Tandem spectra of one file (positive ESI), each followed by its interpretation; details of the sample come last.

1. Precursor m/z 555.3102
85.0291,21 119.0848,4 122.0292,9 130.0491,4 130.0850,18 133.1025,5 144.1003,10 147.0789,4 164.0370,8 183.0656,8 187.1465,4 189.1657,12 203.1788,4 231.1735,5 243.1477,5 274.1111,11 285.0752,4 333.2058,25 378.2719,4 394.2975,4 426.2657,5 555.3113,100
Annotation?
Neutral losses: C5H7NO3 to 426.2657. By mass alone: 130.0491 C5H8NO3+, 119.0848 C9H11+. RT = 5.3 min

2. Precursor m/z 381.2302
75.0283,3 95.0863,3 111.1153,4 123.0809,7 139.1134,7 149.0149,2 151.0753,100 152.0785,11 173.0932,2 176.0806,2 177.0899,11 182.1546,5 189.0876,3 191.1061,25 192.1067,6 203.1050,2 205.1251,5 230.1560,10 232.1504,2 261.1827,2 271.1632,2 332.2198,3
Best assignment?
Tentative composition C21H34NO3S+. What was isolated is the M+1 isotope of that ion. Estimated probability 0.71. RT = 5.6 min

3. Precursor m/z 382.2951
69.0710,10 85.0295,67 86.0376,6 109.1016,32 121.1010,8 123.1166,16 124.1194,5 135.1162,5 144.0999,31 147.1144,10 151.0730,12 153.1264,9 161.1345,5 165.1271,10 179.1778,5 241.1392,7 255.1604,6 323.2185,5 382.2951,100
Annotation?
By mass alone: 165.1271 C11H17O+, 135.1162 C10H15+, 123.1166 C9H15+, 121.1010 C9H13+, 109.1016 C8H13+. RT = 5.7 min

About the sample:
Source: Mus musculus
Acquired on: impact
Method: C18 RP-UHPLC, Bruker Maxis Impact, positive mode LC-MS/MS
Tags: GNPS, Metabolomics, mus musculus
MassIVE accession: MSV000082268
